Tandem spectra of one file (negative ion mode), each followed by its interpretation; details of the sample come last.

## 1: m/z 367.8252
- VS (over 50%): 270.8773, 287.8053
Likely inorganic or metal-containing ion. Collision energy 35.

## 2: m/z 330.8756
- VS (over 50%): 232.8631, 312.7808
Likely inorganic or metal-containing ion. A better scan would help confirm this. Collision energy 35.

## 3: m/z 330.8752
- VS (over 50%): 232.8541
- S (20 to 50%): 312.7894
Likely inorganic or metal-containing ion. A better scan would help confirm this. Collision energy 35.
